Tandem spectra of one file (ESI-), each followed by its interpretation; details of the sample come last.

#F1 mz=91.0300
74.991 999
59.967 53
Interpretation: Tentative composition C5H3N2-. This ion alone may not settle the call. Some main peaks are unassigned, so the spectrum may be mixed. The spectrum may be mixed. RT 1482 s. CE 40.

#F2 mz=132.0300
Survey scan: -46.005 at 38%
88.040 999 C3H6NO2- (loss of CO2)
91.030 539
132.030 474 precursor
115.003 387 C4H3O4- (loss of NH3)
67.030 352
65.014 192
105.046 171
71.014 167 C3H3O2- (loss of CH3NO2)
Interpretation: Tentative composition C4H6NO4-. The call may need more than this one scan. RT 1483 s. CE 40.

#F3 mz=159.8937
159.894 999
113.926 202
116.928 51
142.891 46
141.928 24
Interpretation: Likely inorganic or metal-containing ion. RT 1485 s. CE 40.

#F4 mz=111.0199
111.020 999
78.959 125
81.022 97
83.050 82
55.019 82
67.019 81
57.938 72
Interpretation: Ion C4H3N2O2-, likely [M-H]- of C4H4N2O2; structure open. The spectrum may be mixed. RT 1491 s. CE 40.

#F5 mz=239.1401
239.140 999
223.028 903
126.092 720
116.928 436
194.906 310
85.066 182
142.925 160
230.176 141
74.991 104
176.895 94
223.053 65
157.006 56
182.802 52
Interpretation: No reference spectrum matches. No confident formula. Low-mass fragments fit 126.092 C7H12NO-, 85.066 C5H9O-. The spectrum may be mixed. RT 1491 s. CE 40.

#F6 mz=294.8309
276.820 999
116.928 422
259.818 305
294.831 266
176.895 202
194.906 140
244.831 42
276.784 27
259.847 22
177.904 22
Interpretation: Likely inorganic or metal-containing ion. RT 1493 s. CE 40.

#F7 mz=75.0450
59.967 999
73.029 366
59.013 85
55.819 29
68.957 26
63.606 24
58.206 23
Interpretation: Ion C3H7O2-, likely [M-H]- of C3H8O2; structure open. The spectrum may be mixed. RT 1495 s. CE 40.

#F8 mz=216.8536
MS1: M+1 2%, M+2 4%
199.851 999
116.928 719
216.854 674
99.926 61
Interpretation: Likely inorganic or metal-containing ion. RT 1495 s. CE 40.

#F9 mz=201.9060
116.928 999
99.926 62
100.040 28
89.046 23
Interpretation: Likely inorganic or metal-containing ion. RT 1496 s. CE 40.

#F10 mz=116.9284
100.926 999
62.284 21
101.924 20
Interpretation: Likely inorganic or metal-containing ion. RT 1496 s. CE 40.

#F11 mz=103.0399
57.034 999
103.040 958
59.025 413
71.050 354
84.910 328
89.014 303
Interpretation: Composition C4H7O3-; not identified further. RT 1496 s. CE 40.

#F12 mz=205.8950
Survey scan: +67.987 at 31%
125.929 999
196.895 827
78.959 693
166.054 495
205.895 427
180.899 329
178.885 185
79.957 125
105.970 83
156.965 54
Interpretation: Likely inorganic or metal-containing ion. RT 1497 s. CE 40.

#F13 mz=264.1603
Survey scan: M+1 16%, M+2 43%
264.160 999 precursor
178.051 690 C9H8NO3- (loss of C6H14)
179.059 72 C9H9NO3-•
245.290 66
Interpretation: Ion C15H22NO3-, likely [M-H]- of C15H23NO3; structure open. RT 1497 s. CE 40.

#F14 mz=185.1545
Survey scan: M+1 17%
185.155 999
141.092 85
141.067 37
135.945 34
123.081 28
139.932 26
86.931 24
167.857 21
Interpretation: Composition C11H21O2-; not identified further. This scan alone may not settle the call. RT 1504 s. CE 40.

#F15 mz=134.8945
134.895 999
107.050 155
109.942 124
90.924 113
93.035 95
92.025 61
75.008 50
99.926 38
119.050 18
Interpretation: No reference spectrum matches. No confident formula. The spectrum may be mixed. RT 1504 s. CE 40.

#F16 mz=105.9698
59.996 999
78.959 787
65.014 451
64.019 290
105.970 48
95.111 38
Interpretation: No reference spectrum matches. No confident formula. Losses from the precursor: HCN to 78.959. The spectrum may be mixed. RT 1505 s. CE 40.

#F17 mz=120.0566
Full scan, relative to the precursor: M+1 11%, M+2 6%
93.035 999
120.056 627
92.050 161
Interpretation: Ion C6H6N3-, likely [M-H]- of C6H7N3; structure open. RT 1507 s. CE 40.

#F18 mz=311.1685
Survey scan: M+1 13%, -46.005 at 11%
311.169 999 precursor
183.012 452 C8H7O3S-
184.020 45
304.266 34
163.863 26
158.810 23
84.976 20 C3HOS-
Interpretation: Tentative composition C17H27O3S-. RT 1509 s. CE 40.

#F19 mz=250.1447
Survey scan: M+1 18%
250.145 999 precursor
178.051 74 C9H8NO3- (loss of C5H12)
166.054 54
179.059 44 C9H9NO3-•
218.118 40 C13H16NO2- (loss of CH4O)
234.113 30 C13H16NO3- (loss of CH4)
154.028 22
235.174 19
93.035 18 C6H5O-
Interpretation: Ion C14H20NO3-, likely [M-H]- of C14H21NO3; structure open. RT 1512 s. CE 40.

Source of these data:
MS platform: Thermo Q Exactive HF-X Orbitrap
Preparation in this study: Tissue (10 mg) extracted in 80% methanol with heavy-labelled internal standards; HILIC ZIC-pHILIC pH 9; Q Exactive HF-X, positive/negative polarity switching, full MS; pooled QC injected regularly.
Method: data-dependent MS/MS, negative mode
Run type: pooled QC
Run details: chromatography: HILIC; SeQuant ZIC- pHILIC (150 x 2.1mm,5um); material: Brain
Title: Balancing brain metabolic states during sickness and recovery sleep
Accession: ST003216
